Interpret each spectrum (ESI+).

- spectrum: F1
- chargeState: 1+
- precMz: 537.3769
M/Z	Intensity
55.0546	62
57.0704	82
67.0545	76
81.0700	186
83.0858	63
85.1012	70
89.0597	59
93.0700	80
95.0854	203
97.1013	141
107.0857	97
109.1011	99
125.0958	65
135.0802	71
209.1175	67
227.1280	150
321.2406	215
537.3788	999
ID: Small ions: 135.0802 C9H11O+, 125.0958 C8H13O+, 109.1011 C8H13+, 107.0857 C8H11+, 97.1013 C7H13+, 95.0854 C7H11+, 93.0700 C7H9+, 89.0597 C4H9O2+, 85.1012 C6H13+, 83.0858 C6H11+, 81.0700 C6H9+, 67.0545 C5H7+, 55.0546 C4H7+. No confident formula. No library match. tR 7.6 min.

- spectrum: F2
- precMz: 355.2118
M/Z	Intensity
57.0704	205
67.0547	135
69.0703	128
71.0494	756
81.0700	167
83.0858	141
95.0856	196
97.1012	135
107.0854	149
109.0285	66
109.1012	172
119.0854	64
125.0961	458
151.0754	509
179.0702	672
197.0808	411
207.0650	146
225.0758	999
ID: Likely formula C19H30O6 ([M+H]+, ion C19H31O6+). (p = 0.81). tR 7.7 min.
Peak assignments: 57.0704: C4H9+; 67.0547: C5H7+; 69.0703: C5H9+; 71.0494: C4H7O+; 81.0700: C6H9+; 83.0858: C6H11+; 95.0856: C7H11+; 97.1012: C7H13+; 107.0854: C8H11+; 109.0285: C6H5O2+; 109.1012: C8H13+; 119.0854: C9H11+; 125.0961: C8H13O+; 151.0754: C9H11O2+; 179.0702: C10H11O3+; 197.0808: C10H13O4+; 225.0758: C11H13O5+

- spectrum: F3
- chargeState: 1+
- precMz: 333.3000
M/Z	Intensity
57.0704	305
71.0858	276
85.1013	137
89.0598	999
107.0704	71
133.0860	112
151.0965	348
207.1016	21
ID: [M+H]+ of C19H40O4; a weak lead is 2-[2-(2-tridecoxyethoxy)ethoxy]ethanol, CCCCCCCCCCCCCOCCOCCOCCO or something close to it. (p = 0.64). tR 7.6 min.
Peak assignments: 57.0704: C4H9+; 71.0858: C5H11+; 85.1013: C6H13+; 107.0704: C4H11O3+; 151.0965: C6H15O4+
Possible structures for C19H40O4 [M+H]+ (probability): 2-[2-(2-tridecoxyethoxy)ethoxy]ethanol, CCCCCCCCCCCCCOCCOCCOCCO (0.64); 2-[2-[2-(11-methyldodecoxy)ethoxy]ethoxy]ethanol, CC(C)CCCCCCCCCCOCCOCCOCCO (0.04); other (0.32)

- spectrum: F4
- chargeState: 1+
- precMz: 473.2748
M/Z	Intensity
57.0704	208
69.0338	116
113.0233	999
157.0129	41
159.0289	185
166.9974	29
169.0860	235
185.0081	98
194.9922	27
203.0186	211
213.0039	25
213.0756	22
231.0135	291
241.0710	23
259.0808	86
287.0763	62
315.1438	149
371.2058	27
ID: Likely formula C24H40O9 ([M+H]+, ion C24H41O9+). (p = 0.82). tR 7.9 min.
Peak assignments: 57.0704: C4H9+; 69.0338: C4H5O+; 113.0233: C5H5O3+; 157.0129: C6H5O5+; 159.0289: C6H7O5+; 169.0860: C9H13O3+; 185.0081: C7H5O6+; 203.0186: C7H7O7+; 231.0135: C8H7O8+; 259.0808: C11H15O7+; 287.0763: C12H15O8+; 315.1438: C15H23O7+
Possible structures for C24H40O9 [M+H]+ (probability): tetrabutyl oxolane-2,3,4,5-tetracarboxylate, CCCCOC(=O)C1OC(C(=O)OCCCC)C(C(=O)OCCCC)C1C(=O)OCCCC (0.15); tetrakis(2-methylpropyl) oxolane-2,3,4,5-tetracarboxylate, CC(C)COC(=O)C1OC(C(=O)OCC(C)C)C(C(=O)OCC(C)C)C1C(=O)OCC(C)C (0.13); other (0.72)

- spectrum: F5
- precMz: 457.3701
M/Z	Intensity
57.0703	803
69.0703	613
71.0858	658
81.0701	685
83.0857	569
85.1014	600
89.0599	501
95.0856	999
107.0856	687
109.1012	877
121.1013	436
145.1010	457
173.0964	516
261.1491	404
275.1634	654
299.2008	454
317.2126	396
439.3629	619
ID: Small ions: 145.1010 C11H13+, 109.1012 C8H13+, 107.0856 C8H11+, 95.0856 C7H11+, 89.0599 C4H9O2+, 85.1014 C6H13+, 83.0857 C6H11+, 81.0701 C6H9+, 71.0858 C5H11+, 69.0703 C5H9+, 57.0703 C4H9+. Formula candidates: C27H53O3S+, score 0.14. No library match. tR 7.7 min.

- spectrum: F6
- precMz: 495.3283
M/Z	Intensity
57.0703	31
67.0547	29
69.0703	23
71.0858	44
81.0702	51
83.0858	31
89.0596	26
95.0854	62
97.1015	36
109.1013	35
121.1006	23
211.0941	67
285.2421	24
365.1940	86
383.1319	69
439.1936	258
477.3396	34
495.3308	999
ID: Tentative composition C26H48NaO7+. Another ion of the same compound would help confirm this. (p = 0.56). tR 7.9 min.
Peak assignments: 57.0703: C4H9+; 67.0547: C5H7+; 69.0703: C5H9+; 71.0858: C5H11+; 81.0702: C6H9+; 83.0858: C6H11+; 95.0854: C7H11+; 97.1015: C7H13+; 109.1013: C8H13+; 211.0941: C9H16NaO4+; 285.2421: C17H33O3+; 365.1940: C18H30NaO6+; 495.3308: C26H48NaO7+ precursor

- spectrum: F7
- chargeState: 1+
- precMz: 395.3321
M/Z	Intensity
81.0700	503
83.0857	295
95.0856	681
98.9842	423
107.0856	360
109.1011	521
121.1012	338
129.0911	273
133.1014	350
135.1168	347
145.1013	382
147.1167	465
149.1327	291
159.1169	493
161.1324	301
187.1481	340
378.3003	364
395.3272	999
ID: Small ions: 161.1324 C12H17+, 159.1169 C12H15+, 149.1327 C11H17+, 147.1167 C11H15+, 145.1013 C11H13+, 135.1168 C10H15+, 133.1014 C10H13+, 129.0911 C7H13O2+, 109.1011 C8H13+, 107.0856 C8H11+, 95.0856 C7H11+, 83.0857 C6H11+, 81.0700 C6H9+. No confident formula. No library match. tR 7.9 min.

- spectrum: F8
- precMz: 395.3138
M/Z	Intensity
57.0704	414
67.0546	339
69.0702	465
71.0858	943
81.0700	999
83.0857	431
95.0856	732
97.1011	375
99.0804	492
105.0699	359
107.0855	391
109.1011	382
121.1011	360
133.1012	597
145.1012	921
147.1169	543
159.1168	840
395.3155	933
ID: Tentative composition C27H40NO+. The selected precursor is its M+1 isotope peak. (p = 0.67). tR 7.8 min.

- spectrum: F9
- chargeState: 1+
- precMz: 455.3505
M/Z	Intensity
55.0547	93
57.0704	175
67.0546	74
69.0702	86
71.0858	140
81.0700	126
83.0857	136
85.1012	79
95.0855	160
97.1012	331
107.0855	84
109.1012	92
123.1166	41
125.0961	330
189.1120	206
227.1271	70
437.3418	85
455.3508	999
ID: Tentative composition C30H47O3+. This scan alone may not settle the call. (p = 0.68). tR 7.9 min.
Peak assignments: 55.0547: C4H7+; 57.0704: C4H9+; 67.0546: C5H7+; 69.0702: C5H9+; 71.0858: C5H11+; 81.0700: C6H9+; 83.0857: C6H11+; 85.1012: C6H13+; 95.0855: C7H11+; 97.1012: C7H13+; 107.0855: C8H11+; 109.1012: C8H13+; 123.1166: C9H15+; 125.0961: C8H13O+; 437.3418: C30H45O2+ loss of H2O; 455.3508: C30H47O3+ precursor

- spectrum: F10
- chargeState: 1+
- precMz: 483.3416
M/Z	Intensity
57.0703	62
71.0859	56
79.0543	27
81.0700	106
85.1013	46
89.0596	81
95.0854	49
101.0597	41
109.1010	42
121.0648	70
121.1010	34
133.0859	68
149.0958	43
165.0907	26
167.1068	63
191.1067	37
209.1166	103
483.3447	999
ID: Tentative composition C26H47N2O6+. The call may need more than this one scan. (p = 0.53). tR 7.8 min.
Peak assignments: 57.0703: C4H9+; 71.0859: C5H11+; 79.0543: C6H7+; 81.0700: C6H9+; 85.1013: C6H13+; 95.0854: C7H11+; 101.0597: C5H9O2+; 109.1010: C8H13+; 121.0648: C8H9O+; 149.0958: C10H13O+; 165.0907: C10H13O2+; 167.1068: C10H15O2+; 191.1067: C12H15O2+; 209.1166: C12H17O3+; 483.3447: C26H47N2O6+ precursor
Possible structures for C26H43NO6 [M+NH4]+ (probability): glycohyocholic acid, CC(CCC(=O)NCC(=O)O)C1CCC2C3C(O)C(O)C4CC(O)CCC4(C)C3CCC12C (0.07); CC(CCC(=O)NCC(=O)O)C1CCC2C3(O)CCC4CC(O)CCC4(C)C3CC(O)C12C (0.03); glycocholic acid, CC(CCC(=O)NCC(=O)O)C1CCC2C3C(O)CC4CC(O)CCC4(C)C3CC(O)C12C (0.03); other (0.87)

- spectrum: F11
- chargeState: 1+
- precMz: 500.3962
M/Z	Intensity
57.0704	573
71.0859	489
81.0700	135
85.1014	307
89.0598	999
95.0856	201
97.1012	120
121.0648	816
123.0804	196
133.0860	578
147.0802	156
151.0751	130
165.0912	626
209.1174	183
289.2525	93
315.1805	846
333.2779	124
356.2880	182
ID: [M+NH4]+ of C28H50O6; a weak lead is CCCCCCCCCCCCc1ccc(OCCOCCOCCOCCOCCO)cc1 or something close to it. (p = 0.50). tR 7.9 min.
Peak assignments: 57.0704: C4H9+; 71.0859: C5H11+; 81.0700: C6H9+; 85.1014: C6H13+; 95.0856: C7H11+; 97.1012: C7H13+; 121.0648: C8H9O+; 123.0804: C8H11O+; 147.0802: C10H11O+; 151.0751: C9H11O2+; 165.0912: C10H13O2+; 209.1174: C12H17O3+; 315.1805: C16H27O6+
Possible structures for C28H50O6 [M+NH4]+ (probability): CCCCCCCCCCCCc1ccc(OCCOCCOCCOCCOCCO)cc1 (0.17); CCCCCCCCCC(C)(C)c1ccc(OCCOCCOCCOCCOCCO)cc1 (in silico) (0.05); other (0.78)

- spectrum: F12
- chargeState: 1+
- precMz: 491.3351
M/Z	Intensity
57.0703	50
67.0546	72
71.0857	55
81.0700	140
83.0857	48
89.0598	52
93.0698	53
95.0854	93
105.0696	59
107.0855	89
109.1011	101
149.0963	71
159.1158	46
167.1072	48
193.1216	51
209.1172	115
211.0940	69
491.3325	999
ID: Small ions: 149.0963 C10H13O+, 109.1011 C8H13+, 107.0855 C8H11+, 105.0696 C8H9+, 95.0854 C7H11+, 93.0698 C7H9+, 89.0598 C4H9O2+, 83.0857 C6H11+, 81.0700 C6H9+, 71.0857 C5H11+, 67.0546 C5H7+, 57.0703 C4H9+. No confident formula. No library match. tR 7.7 min.

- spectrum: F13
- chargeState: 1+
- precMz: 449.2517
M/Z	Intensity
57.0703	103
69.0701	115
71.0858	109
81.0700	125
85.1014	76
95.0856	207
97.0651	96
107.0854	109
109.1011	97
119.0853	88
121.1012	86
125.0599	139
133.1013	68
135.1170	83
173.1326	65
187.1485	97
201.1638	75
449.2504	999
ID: Tentative composition C23H38NaO7+. This scan alone may not settle the call. (p = 0.77). tR 7.6 min.
Peak assignments: 57.0703: C4H9+; 69.0701: C5H9+; 71.0858: C5H11+; 81.0700: C6H9+; 85.1014: C6H13+; 95.0856: C7H11+; 97.0651: C6H9O+; 107.0854: C8H11+; 109.1011: C8H13+; 119.0853: C9H11+; 125.0599: C7H9O2+; 133.1013: C10H13+; 135.1170: C10H15+; 173.1326: C13H17+; 187.1485: C14H19+; 201.1638: C15H21+; 449.2504: C23H38NaO7+ precursor

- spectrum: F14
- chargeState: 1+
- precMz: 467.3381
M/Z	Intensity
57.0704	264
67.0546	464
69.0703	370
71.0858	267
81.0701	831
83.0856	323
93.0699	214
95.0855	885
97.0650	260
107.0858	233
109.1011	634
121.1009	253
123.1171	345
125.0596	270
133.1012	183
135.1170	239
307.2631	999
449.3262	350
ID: Tentative composition C27H47O6+. (p = 0.69). tR 7.7 min.
Peak assignments: 57.0704: C4H9+; 67.0546: C5H7+; 69.0703: C5H9+; 71.0858: C5H11+; 81.0701: C6H9+; 83.0856: C6H11+; 93.0699: C7H9+; 95.0855: C7H11+; 97.0650: C6H9O+; 107.0858: C8H11+; 109.1011: C8H13+; 123.1171: C9H15+; 125.0596: C7H9O2+; 133.1012: C10H13+; 135.1170: C10H15+; 307.2631: C20H35O2+; 449.3262: C27H45O5+ loss of H2O

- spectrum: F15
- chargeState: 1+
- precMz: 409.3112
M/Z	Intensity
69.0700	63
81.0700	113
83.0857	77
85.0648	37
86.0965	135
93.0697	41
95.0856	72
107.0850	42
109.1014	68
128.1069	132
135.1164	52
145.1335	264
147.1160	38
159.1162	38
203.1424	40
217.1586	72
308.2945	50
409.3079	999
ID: Small ions: 145.1335 C7H17N2O+, 135.1164 C10H15+, 128.1069 C7H14NO+, 109.1014 C8H13+, 107.0850 C8H11+, 95.0856 C7H11+, 93.0697 C7H9+, 86.0965 C5H12N+, 85.0648 C5H9O+, 83.0857 C6H11+, 81.0700 C6H9+, 69.0700 C5H9+. No confident formula. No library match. tR 7.7 min.

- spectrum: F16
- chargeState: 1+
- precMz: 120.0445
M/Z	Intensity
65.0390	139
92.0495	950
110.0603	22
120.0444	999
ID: Tentatively 2-Aminobenzoic acid, Nc1ccccc1C(=O)O (C7H7NO2, [M+H-H2O]+). (p = 0.64). tR 7.8 min.
Peak assignments: 65.0390: C5H5+ loss of C2HNO; 92.0495: C6H6N+ loss of CO; 120.0444: C7H6NO+ precursor
Possible structures for C7H7NO2 [M+H-H2O]+ (probability): 2-Aminobenzoic acid, Nc1ccccc1C(=O)O (0.64); other (0.36)

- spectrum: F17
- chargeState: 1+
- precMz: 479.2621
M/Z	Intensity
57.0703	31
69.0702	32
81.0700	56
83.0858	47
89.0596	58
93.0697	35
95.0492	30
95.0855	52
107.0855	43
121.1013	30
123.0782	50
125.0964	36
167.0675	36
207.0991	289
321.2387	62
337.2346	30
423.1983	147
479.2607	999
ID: Tentative composition C24H40NaO8+. (p = 0.61). tR 7.8 min.
Peak assignments: 57.0703: C4H9+; 69.0702: C5H9+; 81.0700: C6H9+; 83.0858: C6H11+; 89.0596: C4H9O2+; 93.0697: C7H9+; 95.0492: C6H7O+; 95.0855: C7H11+; 107.0855: C8H11+; 123.0782: C6H12NaO+; 125.0964: C8H13O+; 167.0675: C7H12NaO3+; 207.0991: C10H16NaO3+; 337.2346: C18H34NaO4+; 423.1983: C20H32NaO8+ loss of C4H8; 479.2607: C24H40NaO8+ precursor
Possible structures for C24H40O8 [M+Na]+ (probability): CC(C)COC(=O)C1C(C(=O)OCC(C)C)C(C(=O)OCC(C)C)C1C(=O)OCC(C)C (0.24); other (0.76)

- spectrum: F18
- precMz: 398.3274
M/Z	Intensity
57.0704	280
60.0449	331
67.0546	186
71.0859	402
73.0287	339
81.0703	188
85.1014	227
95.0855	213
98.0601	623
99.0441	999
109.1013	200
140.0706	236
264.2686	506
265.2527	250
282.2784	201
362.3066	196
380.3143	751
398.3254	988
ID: A weak lead: Cer 23:1;O4, C23H45NO5, [M+H-H2O]+. (p = 0.70). tR 7.6 min.
Peak assignments: 57.0704: C4H9+; 60.0449: C2H6NO+; 67.0546: C5H7+; 71.0859: C5H11+; 73.0287: C3H5O2+; 81.0703: C6H9+; 85.1014: C6H13+; 95.0855: C7H11+; 98.0601: C5H8NO+; 99.0441: C5H7O2+; 109.1013: C8H13+; 140.0706: C7H10NO2+; 264.2686: C18H34N+; 265.2527: C18H33O+; 282.2784: C18H36NO+; 398.3254: C23H44NO4+ precursor

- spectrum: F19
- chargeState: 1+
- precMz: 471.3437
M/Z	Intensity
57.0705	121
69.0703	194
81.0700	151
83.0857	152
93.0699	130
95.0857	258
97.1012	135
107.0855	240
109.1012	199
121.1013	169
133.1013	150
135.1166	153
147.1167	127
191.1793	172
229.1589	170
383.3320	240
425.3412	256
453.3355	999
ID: Small ions: 147.1167 C11H15+, 135.1166 C10H15+, 133.1013 C10H13+, 109.1012 C8H13+, 107.0855 C8H11+, 97.1012 C7H13+, 95.0857 C7H11+, 93.0699 C7H9+, 83.0857 C6H11+, 81.0700 C6H9+, 69.0703 C5H9+. No confident formula. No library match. tR 7.7 min.

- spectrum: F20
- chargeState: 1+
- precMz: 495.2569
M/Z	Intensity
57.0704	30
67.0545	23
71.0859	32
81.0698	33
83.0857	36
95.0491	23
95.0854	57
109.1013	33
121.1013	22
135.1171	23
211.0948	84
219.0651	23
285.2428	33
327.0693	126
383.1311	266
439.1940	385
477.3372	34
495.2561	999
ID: Likely formula C24H40O9 ([M+Na]+, ion C24H40NaO9+). Another ion of the same compound would help confirm this. (p = 0.73). tR 7.8 min.
Peak assignments: 57.0704: C4H9+; 67.0545: C5H7+; 71.0859: C5H11+; 81.0698: C6H9+; 83.0857: C6H11+; 95.0491: C6H7O+; 95.0854: C7H11+; 109.1013: C8H13+; 135.1171: C10H15+; 211.0948: C9H16NaO4+; 219.0651: C12H11O4+; 285.2428: C17H33O3+; 327.0693: C12H16NaO9+; 383.1311: C16H24NaO9+; 439.1940: C20H32NaO9+ loss of C4H8; 495.2561: C24H40NaO9+ precursor

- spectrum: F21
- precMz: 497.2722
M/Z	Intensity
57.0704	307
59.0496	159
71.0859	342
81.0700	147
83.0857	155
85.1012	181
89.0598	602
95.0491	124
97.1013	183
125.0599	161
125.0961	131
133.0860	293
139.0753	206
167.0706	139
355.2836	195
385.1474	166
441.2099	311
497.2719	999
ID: Likely formula C24H42O9 ([M+Na]+, ion C24H42NaO9+). This scan alone may not settle the call. (p = 0.86). tR 7.9 min.
Peak assignments: 57.0704: C4H9+; 59.0496: C3H7O+; 71.0859: C5H11+; 81.0700: C6H9+; 83.0857: C6H11+; 85.1012: C6H13+; 89.0598: C4H9O2+; 95.0491: C6H7O+; 97.1013: C7H13+; 125.0599: C7H9O2+; 125.0961: C8H13O+; 133.0860: C6H13O3+; 139.0753: C8H11O2+; 167.0706: C9H11O3+; 355.2836: C21H39O4+; 385.1474: C16H26NaO9+; 441.2099: C20H34NaO9+ loss of C4H8; 497.2719: C24H42NaO9+ precursor

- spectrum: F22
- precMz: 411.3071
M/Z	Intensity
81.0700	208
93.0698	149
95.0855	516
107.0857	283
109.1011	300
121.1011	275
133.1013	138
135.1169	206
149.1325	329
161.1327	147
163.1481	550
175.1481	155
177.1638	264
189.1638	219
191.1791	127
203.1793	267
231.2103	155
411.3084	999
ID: Small ions: 163.1481 C12H19+, 161.1327 C12H17+, 149.1325 C11H17+, 135.1169 C10H15+, 133.1013 C10H13+, 109.1011 C8H13+, 107.0857 C8H11+, 95.0855 C7H11+, 93.0698 C7H9+, 81.0700 C6H9+. No confident formula. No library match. tR 7.7 min.

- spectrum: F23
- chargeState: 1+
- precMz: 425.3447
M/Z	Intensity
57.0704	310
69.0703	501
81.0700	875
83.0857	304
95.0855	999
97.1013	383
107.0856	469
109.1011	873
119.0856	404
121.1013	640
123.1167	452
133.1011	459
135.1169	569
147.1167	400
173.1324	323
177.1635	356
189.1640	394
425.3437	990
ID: Small ions: 173.1324 C13H17+, 147.1167 C11H15+, 135.1169 C10H15+, 133.1011 C10H13+, 123.1167 C9H15+, 119.0856 C9H11+, 109.1011 C8H13+, 107.0856 C8H11+, 97.1013 C7H13+, 95.0855 C7H11+, 83.0857 C6H11+, 81.0700 C6H9+, 69.0703 C5H9+. Formula candidates: C26H49O2S+, score 0.17. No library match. tR 7.6 min.

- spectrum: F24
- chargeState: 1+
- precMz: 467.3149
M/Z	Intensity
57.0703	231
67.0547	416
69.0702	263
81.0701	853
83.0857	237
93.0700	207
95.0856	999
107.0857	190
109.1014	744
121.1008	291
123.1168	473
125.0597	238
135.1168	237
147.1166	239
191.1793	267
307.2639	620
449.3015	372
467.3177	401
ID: Tentative composition C28H44NaO4+. Another ion of the same compound would help confirm this. (p = 0.56). tR 7.6 min.
Peak assignments: 57.0703: C4H9+; 67.0547: C5H7+; 69.0702: C5H9+; 81.0701: C6H9+; 83.0857: C6H11+; 93.0700: C7H9+; 95.0856: C7H11+; 107.0857: C8H11+; 109.1014: C8H13+; 123.1168: C9H15+; 125.0597: C7H9O2+; 135.1168: C10H15+; 147.1166: C11H15+; 191.1793: C14H23+; 307.2639: C20H35O2+; 449.3015: C28H42NaO3+ loss of H2O; 467.3177: C28H44NaO4+ precursor

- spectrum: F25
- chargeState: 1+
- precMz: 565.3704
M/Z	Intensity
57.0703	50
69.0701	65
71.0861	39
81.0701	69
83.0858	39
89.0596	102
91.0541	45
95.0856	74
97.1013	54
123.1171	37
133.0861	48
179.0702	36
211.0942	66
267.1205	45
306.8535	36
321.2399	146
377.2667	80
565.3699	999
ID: Tentative composition C30H54NaO8+. Another ion of the same compound would help confirm this. (p = 0.76). tR 7.6 min.
Peak assignments: 57.0703: C4H9+; 69.0701: C5H9+; 71.0861: C5H11+; 81.0701: C6H9+; 83.0858: C6H11+; 91.0541: C7H7+; 95.0856: C7H11+; 97.1013: C7H13+; 123.1171: C9H15+; 179.0702: C10H11O3+; 211.0942: C9H16NaO4+; 267.1205: C12H20NaO5+; 321.2399: C18H34NaO3+; 377.2667: C21H38NaO4+; 565.3699: C30H54NaO8+ precursor

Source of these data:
Source given for the study: environmental samples
Mass spectrometer: Q Exactive
Method: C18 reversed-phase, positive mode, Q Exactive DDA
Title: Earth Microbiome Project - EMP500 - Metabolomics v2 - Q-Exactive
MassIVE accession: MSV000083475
